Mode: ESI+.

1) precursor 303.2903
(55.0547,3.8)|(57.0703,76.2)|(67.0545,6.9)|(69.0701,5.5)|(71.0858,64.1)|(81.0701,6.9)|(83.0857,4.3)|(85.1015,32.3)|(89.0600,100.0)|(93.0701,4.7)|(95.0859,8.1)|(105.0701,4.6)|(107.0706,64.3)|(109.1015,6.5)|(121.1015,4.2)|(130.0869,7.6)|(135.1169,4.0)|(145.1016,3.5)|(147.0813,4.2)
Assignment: Tentatively 2-(2-tetradecoxyethoxy)ethanol, CCCCCCCCCCCCCCOCCOCCO or a related isomer (C18H38O3, [M+H]+). RT 478 s.
Peaks: 57.0703: C4H9+ | 67.0545: C5H7+ | 69.0701: C5H9+ | 71.0858: C5H11+ | 81.0701: C6H9+ | 83.0857: C6H11+ | 85.1015: C6H13+ | 93.0701: C7H9+ | 95.0859: C7H11+ | 107.0706: C4H11O3+ | 109.1015: C8H13+ | 121.1015: C9H13+ | 135.1169: C10H15+
Candidates for C18H38O3 [M+H]+, with the chance of each: 0.56 2-(2-tetradecoxyethoxy)ethanol, CCCCCCCCCCCCCCOCCOCCO | 0.44 something else

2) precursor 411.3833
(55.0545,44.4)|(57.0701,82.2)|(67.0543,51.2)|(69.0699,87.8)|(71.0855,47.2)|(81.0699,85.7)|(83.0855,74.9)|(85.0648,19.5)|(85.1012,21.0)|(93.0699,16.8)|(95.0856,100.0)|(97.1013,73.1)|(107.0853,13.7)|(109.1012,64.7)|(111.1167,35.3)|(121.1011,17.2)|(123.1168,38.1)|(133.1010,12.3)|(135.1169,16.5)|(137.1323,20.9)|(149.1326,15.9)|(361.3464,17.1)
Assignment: Tentatively the lipid FA 26:1;O (C26H50O3, [M+H]+). RT 611 s.
Peaks: 55.0545: C4H7+ | 57.0701: C4H9+ | 67.0543: C5H7+ | 69.0699: C5H9+ | 71.0855: C5H11+ | 81.0699: C6H9+ | 83.0855: C6H11+ | 85.0648: C5H9O+ | 85.1012: C6H13+ | 93.0699: C7H9+ | 95.0856: C7H11+ | 97.1013: C7H13+ | 107.0853: C8H11+ | 109.1012: C8H13+ | 111.1167: C8H15+ | 121.1011: C9H13+ | 123.1168: C9H15+ | 133.1010: C10H13+ | 135.1169: C10H15+ | 137.1323: C10H17+ | 149.1326: C11H17+ | 361.3464: C25H45O+ (CH6O2 lost)

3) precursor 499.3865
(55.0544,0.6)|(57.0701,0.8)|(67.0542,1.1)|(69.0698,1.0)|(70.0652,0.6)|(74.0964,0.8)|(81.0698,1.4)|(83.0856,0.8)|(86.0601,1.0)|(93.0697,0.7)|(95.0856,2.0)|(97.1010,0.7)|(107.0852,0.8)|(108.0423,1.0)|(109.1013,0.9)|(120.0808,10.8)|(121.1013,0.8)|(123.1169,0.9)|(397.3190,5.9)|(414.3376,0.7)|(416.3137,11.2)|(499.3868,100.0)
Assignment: Best ion formula, uncertain: C29H52N2NaO3+. RT 568 s.
Peaks: 55.0544: C4H7+ | 57.0701: C4H9+ | 67.0542: C5H7+ | 69.0698: C5H9+ | 70.0652: C4H8N+ | 74.0964: C4H12N+ | 81.0698: C6H9+ | 83.0856: C6H11+ | 86.0601: C4H8NO+ | 93.0697: C7H9+ | 95.0856: C7H11+ | 97.1010: C7H13+ | 107.0852: C8H11+ | 108.0423: C4H7NNaO+ | 109.1013: C8H13+ | 120.0808: C8H10N+ | 121.1013: C9H13+ | 123.1169: C9H15+ | 397.3190: C24H42N2NaO+ | 414.3376: C27H44NO2+ (C2H8NNaO lost) | 416.3137: C24H43NNaO3+ (C5H9N lost) | 499.3868: precursor

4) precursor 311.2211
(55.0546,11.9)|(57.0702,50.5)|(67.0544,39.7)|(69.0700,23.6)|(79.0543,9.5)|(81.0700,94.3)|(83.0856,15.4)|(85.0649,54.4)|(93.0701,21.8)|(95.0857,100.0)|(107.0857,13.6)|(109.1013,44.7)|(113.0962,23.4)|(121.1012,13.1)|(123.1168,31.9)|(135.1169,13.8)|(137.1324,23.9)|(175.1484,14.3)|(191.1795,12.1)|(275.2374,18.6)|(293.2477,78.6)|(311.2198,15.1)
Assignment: Best ion formula, uncertain: C18H31O4+. RT 392 s.
Peaks: 55.0546: C4H7+ | 57.0702: C4H9+ | 67.0544: C5H7+ | 69.0700: C5H9+ | 79.0543: C6H7+ | 81.0700: C6H9+ | 83.0856: C6H11+ | 85.0649: C5H9O+ | 93.0701: C7H9+ | 95.0857: C7H11+ | 107.0857: C8H11+ | 109.1013: C8H13+ | 113.0962: C7H13O+ | 121.1012: C9H13+ | 123.1168: C9H15+ | 135.1169: C10H15+ | 137.1324: C10H17+ | 175.1484: C13H19+ | 191.1795: C14H23+ | 311.2198: precursor

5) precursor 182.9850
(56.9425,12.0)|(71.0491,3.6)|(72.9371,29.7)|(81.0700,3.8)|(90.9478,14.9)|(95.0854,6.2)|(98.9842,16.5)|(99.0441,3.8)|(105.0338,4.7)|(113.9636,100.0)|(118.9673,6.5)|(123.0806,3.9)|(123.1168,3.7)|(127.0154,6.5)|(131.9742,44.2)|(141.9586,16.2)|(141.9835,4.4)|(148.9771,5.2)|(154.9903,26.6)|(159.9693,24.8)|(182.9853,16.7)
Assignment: Reads as inorganic or metal-containing ion. This scan alone may not settle the call. RT 585 s.

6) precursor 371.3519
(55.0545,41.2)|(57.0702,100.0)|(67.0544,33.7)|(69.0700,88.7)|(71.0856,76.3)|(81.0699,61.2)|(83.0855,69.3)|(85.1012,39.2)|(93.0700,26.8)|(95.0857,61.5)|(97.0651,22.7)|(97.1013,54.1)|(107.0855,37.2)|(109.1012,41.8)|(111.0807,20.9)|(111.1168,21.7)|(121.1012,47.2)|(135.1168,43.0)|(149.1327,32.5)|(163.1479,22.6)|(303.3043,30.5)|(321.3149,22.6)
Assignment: Likely formula C23H46O3 ([M+H]+, ion C23H47O3+). RT 577 s.
Peaks: 55.0545: C4H7+ | 57.0702: C4H9+ | 67.0544: C5H7+ | 69.0700: C5H9+ | 71.0856: C5H11+ | 81.0699: C6H9+ | 83.0855: C6H11+ | 85.1012: C6H13+ | 93.0700: C7H9+ | 95.0857: C7H11+ | 97.0651: C6H9O+ | 97.1013: C7H13+ | 107.0855: C8H11+ | 109.1012: C8H13+ | 111.0807: C7H11O+ | 111.1168: C8H15+ | 121.1012: C9H13+ | 135.1168: C10H15+ | 149.1327: C11H17+ | 163.1479: C12H19+ | 303.3043: C22H39+ (CH8O3 lost) | 321.3149: C22H41O+ (CH6O2 lost)
Candidates for C23H46O3 [M+H]+, with the chance of each: 0.05 methyl 12-hydroxydocosanoate, CCCCCCCCCCC(O)CCCCCCCCCCC(=O)OC | 0.04 methyl 11-hydroxydocosanoate, CCCCCCCCCCCC(O)CCCCCCCCCC(=O)OC | 0.04 methyl 10-hydroxydocosanoate, CCCCCCCCCCCCC(O)CCCCCCCCC(=O)OC | 0.03 methyl 5-hydroxydocosanoate, CCCCCCCCCCCCCCCCCC(O)CCCC(=O)OC | 0.84 something else

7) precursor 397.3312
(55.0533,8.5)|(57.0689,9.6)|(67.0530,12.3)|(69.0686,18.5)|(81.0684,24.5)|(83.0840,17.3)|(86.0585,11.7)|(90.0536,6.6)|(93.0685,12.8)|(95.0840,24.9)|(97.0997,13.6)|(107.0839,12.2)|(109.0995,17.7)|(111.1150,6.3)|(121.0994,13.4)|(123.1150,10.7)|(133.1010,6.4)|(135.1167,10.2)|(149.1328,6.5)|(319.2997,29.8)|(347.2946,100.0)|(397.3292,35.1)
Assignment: Ion formula C24H45O4+; adduct and structure open. This ion alone may not settle the call. RT 526 s.

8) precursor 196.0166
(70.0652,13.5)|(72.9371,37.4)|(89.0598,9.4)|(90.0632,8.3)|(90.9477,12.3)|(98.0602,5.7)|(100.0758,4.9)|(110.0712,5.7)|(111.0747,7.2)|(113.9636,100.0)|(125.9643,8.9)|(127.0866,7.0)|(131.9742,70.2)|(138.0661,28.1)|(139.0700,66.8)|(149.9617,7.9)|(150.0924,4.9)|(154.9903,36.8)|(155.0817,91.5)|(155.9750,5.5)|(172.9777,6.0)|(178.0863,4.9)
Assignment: Reads as iron adduct ion (FeC6H10N3O+). RT 520 s.

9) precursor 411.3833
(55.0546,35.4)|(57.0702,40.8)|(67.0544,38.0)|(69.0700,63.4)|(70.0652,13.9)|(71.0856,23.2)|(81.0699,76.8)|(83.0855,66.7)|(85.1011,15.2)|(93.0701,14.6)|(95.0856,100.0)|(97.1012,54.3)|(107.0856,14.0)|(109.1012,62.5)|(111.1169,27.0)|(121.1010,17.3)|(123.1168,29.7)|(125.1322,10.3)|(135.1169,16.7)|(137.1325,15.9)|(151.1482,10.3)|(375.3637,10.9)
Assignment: Small ions: 151.1482 C11H19+, 137.1325 C10H17+, 135.1169 C10H15+, 125.1322 C9H17+, 123.1168 C9H15+, 121.1010 C9H13+, 111.1169 C8H15+, 109.1012 C8H13+, 107.0856 C8H11+, 97.1012 C7H13+, 95.0856 C7H11+, 93.0701 C7H9+, 85.1011 C6H13+, 83.0855 C6H11+, 81.0699 C6H9+, 71.0856 C5H11+, 70.0652 C4H8N+, 69.0700 C5H9+, 67.0544 C5H7+, 57.0702 C4H9+, 55.0546 C4H7+. RT 580 s.

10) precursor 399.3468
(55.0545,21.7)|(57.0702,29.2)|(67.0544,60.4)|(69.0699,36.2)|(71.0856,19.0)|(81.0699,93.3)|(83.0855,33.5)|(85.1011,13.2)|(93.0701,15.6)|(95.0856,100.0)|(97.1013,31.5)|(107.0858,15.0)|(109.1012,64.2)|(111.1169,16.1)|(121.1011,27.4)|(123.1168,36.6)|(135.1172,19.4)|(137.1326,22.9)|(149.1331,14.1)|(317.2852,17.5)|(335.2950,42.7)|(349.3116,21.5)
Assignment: Tentatively Tetracosanedioic acid, O=C(O)CCCCCCCCCCCCCCCCCCCCCCC(=O)O or a related isomer (C24H46O4, [M+H]+). RT 593 s.
Peaks: 55.0545: C4H7+ | 57.0702: C4H9+ | 67.0544: C5H7+ | 69.0699: C5H9+ | 71.0856: C5H11+ | 81.0699: C6H9+ | 83.0855: C6H11+ | 85.1011: C6H13+ | 93.0701: C7H9+ | 95.0856: C7H11+ | 97.1013: C7H13+ | 107.0858: C8H11+ | 109.1012: C8H13+ | 111.1169: C8H15+ | 121.1011: C9H13+ | 123.1168: C9H15+ | 135.1172: C10H15+ | 137.1326: C10H17+ | 149.1331: C11H17+ | 317.2852: C22H37O+ (C2H10O3 lost) | 335.2950: C22H39O2+ (C2H8O2 lost) | 349.3116: C23H41O2+ (CH6O2 lost)
Candidates for C24H46O4 [M+H]+, with the chance of each: 0.30 Tetracosanedioic acid, O=C(O)CCCCCCCCCCCCCCCCCCCCCCC(=O)O | 0.70 something else

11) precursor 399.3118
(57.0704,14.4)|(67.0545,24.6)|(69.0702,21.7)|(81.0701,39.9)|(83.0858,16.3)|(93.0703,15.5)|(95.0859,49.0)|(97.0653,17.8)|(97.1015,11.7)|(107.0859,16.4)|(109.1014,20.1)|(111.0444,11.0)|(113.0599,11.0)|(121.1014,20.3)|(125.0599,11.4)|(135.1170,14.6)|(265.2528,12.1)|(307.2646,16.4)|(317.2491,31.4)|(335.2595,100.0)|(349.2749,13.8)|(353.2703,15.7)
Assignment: Likely formula C23H42O5 ([M+H]+, ion C23H43O5+). RT 489 s.
Peaks: 57.0704: C4H9+ | 67.0545: C5H7+ | 69.0702: C5H9+ | 81.0701: C6H9+ | 83.0858: C6H11+ | 93.0703: C7H9+ | 95.0859: C7H11+ | 97.0653: C6H9O+ | 97.1015: C7H13+ | 107.0859: C8H11+ | 109.1014: C8H13+ | 111.0444: C6H7O2+ | 113.0599: C6H9O2+ | 121.1014: C9H13+ | 125.0599: C7H9O2+ | 135.1170: C10H15+ | 265.2528: C18H33O+ | 307.2646: C20H35O2+ (C3H8O3 lost) | 317.2491: C21H33O2+ (C2H10O3 lost) | 335.2595: C21H35O3+ (C2H8O2 lost) | 349.2749: C22H37O3+ (CH6O2 lost) | 353.2703: C21H37O4+ (C2H6O lost)
Candidates for C23H42O5 [M+H]+, with the chance of each: 0.43 CCCCCCCCCCCCCCCC1(OC)C=CC(CC(=O)OC)OO1 | 0.57 something else

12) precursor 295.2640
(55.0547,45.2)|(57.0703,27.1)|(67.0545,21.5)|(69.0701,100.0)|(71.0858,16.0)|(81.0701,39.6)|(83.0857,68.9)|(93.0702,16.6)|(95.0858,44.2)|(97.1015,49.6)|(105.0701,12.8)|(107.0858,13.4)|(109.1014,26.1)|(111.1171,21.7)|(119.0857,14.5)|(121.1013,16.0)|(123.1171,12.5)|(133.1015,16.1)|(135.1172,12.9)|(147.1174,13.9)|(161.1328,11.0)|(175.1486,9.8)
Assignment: Tentatively the lipid FA 18:1;O methyl ester (C19H36O3, [M+H-H2O]+). RT 440 s.
Peaks: 55.0547: C4H7+ | 57.0703: C4H9+ | 67.0545: C5H7+ | 69.0701: C5H9+ | 71.0858: C5H11+ | 81.0701: C6H9+ | 83.0857: C6H11+ | 93.0702: C7H9+ | 95.0858: C7H11+ | 97.1015: C7H13+ | 105.0701: C8H9+ | 107.0858: C8H11+ | 109.1014: C8H13+ | 111.1171: C8H15+ | 119.0857: C9H11+ | 121.1013: C9H13+ | 123.1171: C9H15+ | 133.1015: C10H13+ | 135.1172: C10H15+ | 147.1174: C11H15+ | 161.1328: C12H17+

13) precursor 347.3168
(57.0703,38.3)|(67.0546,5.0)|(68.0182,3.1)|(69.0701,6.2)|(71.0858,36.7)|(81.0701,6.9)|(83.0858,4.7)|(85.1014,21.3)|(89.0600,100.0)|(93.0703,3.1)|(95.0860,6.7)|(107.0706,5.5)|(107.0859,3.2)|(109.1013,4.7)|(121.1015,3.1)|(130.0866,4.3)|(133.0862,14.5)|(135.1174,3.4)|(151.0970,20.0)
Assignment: Tentatively 2-[2-(2-tetradecoxyethoxy)ethoxy]ethanol, CCCCCCCCCCCCCCOCCOCCOCCO or a related isomer (C20H42O4, [M+H]+). Class: Organooxygen compounds. RT 478 s.
Peaks: 57.0703: C4H9+ | 67.0546: C5H7+ | 69.0701: C5H9+ | 71.0858: C5H11+ | 81.0701: C6H9+ | 83.0858: C6H11+ | 85.1014: C6H13+ | 95.0860: C7H11+ | 107.0706: C4H11O3+ | 109.1013: C8H13+ | 151.0970: C6H15O4+
Candidates for C20H42O4 [M+H]+, with the chance of each: 0.52 2-[2-(2-tetradecoxyethoxy)ethoxy]ethanol, CCCCCCCCCCCCCCOCCOCCOCCO | 0.48 something else

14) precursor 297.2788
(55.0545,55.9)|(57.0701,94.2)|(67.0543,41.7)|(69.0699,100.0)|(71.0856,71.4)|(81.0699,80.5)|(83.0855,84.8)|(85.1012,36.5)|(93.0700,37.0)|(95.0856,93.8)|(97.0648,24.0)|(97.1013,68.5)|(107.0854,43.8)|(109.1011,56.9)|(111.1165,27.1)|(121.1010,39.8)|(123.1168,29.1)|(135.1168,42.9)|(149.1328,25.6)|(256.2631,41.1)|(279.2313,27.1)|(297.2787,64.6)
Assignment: Tentatively the lipid FA 18:1 methyl ester (C19H36O2, [M+H]+). RT 540 s.
Peaks: 55.0545: C4H7+ | 57.0701: C4H9+ | 67.0543: C5H7+ | 69.0699: C5H9+ | 71.0856: C5H11+ | 81.0699: C6H9+ | 83.0855: C6H11+ | 85.1012: C6H13+ | 93.0700: C7H9+ | 95.0856: C7H11+ | 97.0648: C6H9O+ | 97.1013: C7H13+ | 107.0854: C8H11+ | 109.1011: C8H13+ | 111.1165: C8H15+ | 121.1010: C9H13+ | 123.1168: C9H15+ | 135.1168: C10H15+ | 149.1328: C11H17+ | 297.2787: precursor

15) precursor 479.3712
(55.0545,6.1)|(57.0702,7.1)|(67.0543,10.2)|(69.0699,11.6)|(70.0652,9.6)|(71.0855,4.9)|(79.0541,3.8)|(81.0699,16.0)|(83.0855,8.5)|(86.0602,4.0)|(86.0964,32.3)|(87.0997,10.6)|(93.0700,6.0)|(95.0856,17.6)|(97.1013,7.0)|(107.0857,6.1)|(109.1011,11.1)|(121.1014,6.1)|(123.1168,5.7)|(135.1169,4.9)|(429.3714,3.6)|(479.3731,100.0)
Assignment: Small ions: 135.1169 C10H15+, 123.1168 C9H15+, 121.1014 C9H13+, 109.1011 C8H13+, 107.0857 C8H11+, 97.1013 C7H13+, 95.0856 C7H11+, 93.0700 C7H9+, 86.0964 C5H12N+, 86.0602 C4H8NO+, 83.0855 C6H11+, 81.0699 C6H9+, 79.0541 C6H7+, 71.0855 C5H11+, 70.0652 C4H8N+, 69.0699 C5H9+, 67.0543 C5H7+, 57.0702 C4H9+, 55.0545 C4H7+. RT 565 s.

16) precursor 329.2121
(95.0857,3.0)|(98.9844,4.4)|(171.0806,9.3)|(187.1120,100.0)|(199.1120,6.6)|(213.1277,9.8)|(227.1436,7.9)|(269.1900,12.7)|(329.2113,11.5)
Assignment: Tentatively methyl 7-oxodehydroabietate, COC(=O)C1(C)CCCC2(C)c3ccc(C(C)C)cc3C(=O)CC12 or a related isomer (C21H28O3, [M+H]+). RT 382 s.
Peaks: 171.0806: C12H11O+ | 187.1120: C13H15O+ | 199.1120: C14H15O+ | 213.1277: C15H17O+ | 227.1436: C16H19O+ | 269.1900: C19H25O+ (C2H4O2 lost) | 329.2113: precursor
Candidates for C21H28O3 [M+H]+, with the chance of each: 0.36 methyl 7-oxodehydroabietate, COC(=O)C1(C)CCCC2(C)c3ccc(C(C)C)cc3C(=O)CC12 | 0.06 COC(=O)C1(C)CCCC2(C)c3cc(O)c(C(C)C)cc3C=CC12 | 0.05 C=C(C)c1cc(O)cc2c1CCC1C(C)(C(=O)OC)CCCC21C | 0.53 something else

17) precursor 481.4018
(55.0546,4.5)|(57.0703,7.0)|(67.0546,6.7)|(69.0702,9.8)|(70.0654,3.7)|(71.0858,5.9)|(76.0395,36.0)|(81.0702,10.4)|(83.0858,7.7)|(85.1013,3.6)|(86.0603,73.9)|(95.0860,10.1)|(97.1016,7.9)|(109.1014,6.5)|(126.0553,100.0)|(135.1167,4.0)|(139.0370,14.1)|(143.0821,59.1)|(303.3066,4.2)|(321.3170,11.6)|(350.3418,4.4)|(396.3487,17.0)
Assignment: Small ions: 126.0553 C6H8NO2+, 109.1014 C8H13+, 97.1016 C7H13+, 95.0860 C7H11+, 86.0603 C4H8NO+, 83.0858 C6H11+, 81.0702 C6H9+, 76.0395 C2H6NO2+, 71.0858 C5H11+, 69.0702 C5H9+, 67.0546 C5H7+, 57.0703 C4H9+. Tentative formulas, best first: C28H53N2O4+ (score 0.26, explains 92%). RT 486 s.

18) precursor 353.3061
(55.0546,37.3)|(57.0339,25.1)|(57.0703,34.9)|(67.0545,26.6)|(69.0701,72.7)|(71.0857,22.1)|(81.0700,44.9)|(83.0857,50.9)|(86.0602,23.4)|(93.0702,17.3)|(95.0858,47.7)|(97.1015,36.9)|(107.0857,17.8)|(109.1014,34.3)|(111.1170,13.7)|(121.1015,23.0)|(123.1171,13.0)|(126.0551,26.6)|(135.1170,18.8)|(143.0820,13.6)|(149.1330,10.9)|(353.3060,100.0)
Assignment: Likely the lipid MG 19:1 (C22H42O4, [M+H-H2O]+). RT 409 s.
Peaks: 55.0546: C4H7+ | 57.0339: C3H5O+ | 57.0703: C4H9+ | 67.0545: C5H7+ | 69.0701: C5H9+ | 71.0857: C5H11+ | 81.0700: C6H9+ | 83.0857: C6H11+ | 93.0702: C7H9+ | 95.0858: C7H11+ | 97.1015: C7H13+ | 107.0857: C8H11+ | 109.1014: C8H13+ | 111.1170: C8H15+ | 121.1015: C9H13+ | 123.1171: C9H15+ | 135.1170: C10H15+ | 149.1330: C11H17+ | 353.3060: precursor

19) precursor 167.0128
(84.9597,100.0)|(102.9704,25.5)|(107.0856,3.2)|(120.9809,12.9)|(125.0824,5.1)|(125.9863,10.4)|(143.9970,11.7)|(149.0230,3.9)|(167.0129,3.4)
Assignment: Reads as inorganic or metal-containing ion. RT 510 s.

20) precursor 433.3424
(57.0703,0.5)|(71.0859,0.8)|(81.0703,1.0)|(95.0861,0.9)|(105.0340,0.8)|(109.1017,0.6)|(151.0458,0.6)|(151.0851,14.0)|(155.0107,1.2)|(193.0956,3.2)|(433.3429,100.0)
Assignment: Small ions: 95.0861 C7H11+, 81.0703 C6H9+, 71.0859 C5H11+. RT 458 s.

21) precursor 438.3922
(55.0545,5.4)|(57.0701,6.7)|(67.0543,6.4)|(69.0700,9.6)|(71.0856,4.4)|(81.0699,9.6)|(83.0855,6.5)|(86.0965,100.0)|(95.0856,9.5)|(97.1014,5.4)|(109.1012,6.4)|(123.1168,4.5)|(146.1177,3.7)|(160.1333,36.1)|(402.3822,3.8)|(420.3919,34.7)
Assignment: Tentatively the lipid FA 21:1 amide of leucine (C27H51NO3, [M+H]+). RT 588 s.
Peaks: 55.0545: C4H7+ | 57.0701: C4H9+ | 67.0543: C5H7+ | 69.0700: C5H9+ | 71.0856: C5H11+ | 81.0699: C6H9+ | 83.0855: C6H11+ | 86.0965: C5H12N+ | 95.0856: C7H11+ | 97.1014: C7H13+ | 109.1012: C8H13+ | 123.1168: C9H15+ | 160.1333: C8H18NO2+

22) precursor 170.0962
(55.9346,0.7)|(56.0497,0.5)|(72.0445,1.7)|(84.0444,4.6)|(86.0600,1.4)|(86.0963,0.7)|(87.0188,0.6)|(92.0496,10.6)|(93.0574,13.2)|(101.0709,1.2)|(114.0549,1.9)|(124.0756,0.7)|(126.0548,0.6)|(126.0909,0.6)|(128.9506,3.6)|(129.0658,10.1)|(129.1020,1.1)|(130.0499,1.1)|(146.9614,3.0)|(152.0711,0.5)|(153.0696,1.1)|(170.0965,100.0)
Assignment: Ion formula C12H12N+; adduct and structure open. RT 608 s.

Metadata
Sample origin: Labrenzia alba
Instrument: Q Exactive Plus
Preparation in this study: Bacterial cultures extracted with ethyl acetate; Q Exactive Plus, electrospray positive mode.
Method: Q Exactive Plus, positive ESI
Material: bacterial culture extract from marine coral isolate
Extract: ethyl acetate
Title: 18 Bacterial Strains 03092020
Tags: marine, bacteria
